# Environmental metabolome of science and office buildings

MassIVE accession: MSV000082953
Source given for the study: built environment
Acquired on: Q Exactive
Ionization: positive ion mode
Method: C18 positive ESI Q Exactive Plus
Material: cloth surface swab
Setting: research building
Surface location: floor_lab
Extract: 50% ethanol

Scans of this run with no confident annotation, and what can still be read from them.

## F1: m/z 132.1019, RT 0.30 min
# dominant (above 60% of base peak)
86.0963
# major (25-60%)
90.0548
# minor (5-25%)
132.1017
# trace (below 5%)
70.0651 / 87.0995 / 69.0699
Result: [M+H]+ of C6H13NO2; a weak lead is Leucine, CC(C)CC(N)C(=O)O or something close to it. Class: Carboxylic acids and derivatives.
Structure candidates for C6H13NO2 [M+H]+, most likely first: Leucine, CC(C)CC(N)C(=O)O: 0.55; Isoleucine, CCC(C)C(N)C(=O)O: 0.06; something else: 0.39
Peak formulas, by exact mass: 132.1017: precursor; 90.0548: C3H8NO2+ (C3H6 lost); 86.0963: C5H12N+ (CH2O2 lost); 70.0651: C4H8N+ (C2H6O2 lost); 69.0699: C5H9+ (CH5NO2 lost)

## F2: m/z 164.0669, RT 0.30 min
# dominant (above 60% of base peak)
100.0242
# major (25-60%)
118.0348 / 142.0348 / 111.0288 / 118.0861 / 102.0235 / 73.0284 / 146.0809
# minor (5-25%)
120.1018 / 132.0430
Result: Fragments with one fitting formula: 73.0284 C3H5O2+.

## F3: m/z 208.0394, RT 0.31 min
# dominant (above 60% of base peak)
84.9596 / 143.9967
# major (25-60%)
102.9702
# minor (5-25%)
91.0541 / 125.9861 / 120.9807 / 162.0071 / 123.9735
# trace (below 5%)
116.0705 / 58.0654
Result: Likely calcium adduct ion: CaC7H10N3O2+.

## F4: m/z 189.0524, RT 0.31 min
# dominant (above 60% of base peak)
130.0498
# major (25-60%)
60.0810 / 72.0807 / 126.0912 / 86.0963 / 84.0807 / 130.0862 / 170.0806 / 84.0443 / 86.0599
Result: Fragments with one fitting formula: 130.0498 C5H8NO3+, 86.0599 C4H8NO+, 84.0807 C5H10N+, 84.0443 C4H6NO+, 72.0807 C4H10N+, 60.0810 C3H10N+. Commonly read as 84.0807 (lysine or pipecolate immonium), 84.0443 (glutamate or glutamine fragment), though other structures fit.

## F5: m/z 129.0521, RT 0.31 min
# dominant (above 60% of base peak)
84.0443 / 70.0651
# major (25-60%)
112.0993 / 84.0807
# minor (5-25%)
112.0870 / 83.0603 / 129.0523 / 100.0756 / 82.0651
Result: Fragments with one fitting formula: 84.0443 C4H6NO+, 83.0603 C4H7N2+. Commonly read as 84.0443 (glutamate or glutamine fragment), though other structures fit.

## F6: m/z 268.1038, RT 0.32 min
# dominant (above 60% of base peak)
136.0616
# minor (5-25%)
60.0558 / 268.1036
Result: [M+H]+ of C10H13N5O4; a weak lead is Adenosine, Nc1ncnc2c1ncn2C1OC(CO)C(O)C1O or something close to it.
Structure candidates for C10H13N5O4 [M+H]+, most likely first: Adenosine, Nc1ncnc2c1ncn2C1OC(CO)C(O)C1O: 0.36; 2-(6-aminopurin-9-yl)-5-methoxyoxolane-3,4-diol, COC1OC(n2cnc3c(N)ncnc32)C(O)C1O: 0.03; something else: 0.61
Peak formulas, by exact mass: 268.1036: precursor; 136.0616: C5H6N5+

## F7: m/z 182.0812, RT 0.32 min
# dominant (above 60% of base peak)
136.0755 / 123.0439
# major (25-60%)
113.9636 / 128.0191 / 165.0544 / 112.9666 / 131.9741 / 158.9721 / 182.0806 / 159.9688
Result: [M+H]+ of C9H11NO3, probably Tyrosine, NC(Cc1ccc(O)cc1)C(=O)O. Much of the strong signal is not assigned to this ion.

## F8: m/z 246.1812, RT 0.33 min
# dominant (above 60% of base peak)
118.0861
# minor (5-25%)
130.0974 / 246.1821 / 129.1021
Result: Tentative composition C11H24N3O3+. The call may need more than this one scan.
Structure candidates for C11H23N3O3 [M+H]+, most likely first: Lysylvaline, CC(C)C(NC(=O)C(N)CCCCN)C(=O)O: 0.13; something else: 0.87
Peak formulas, by exact mass: 246.1821: precursor; 130.0974: C5H12N3O+; 129.1021: C6H13N2O+; 118.0861: C5H12NO2+
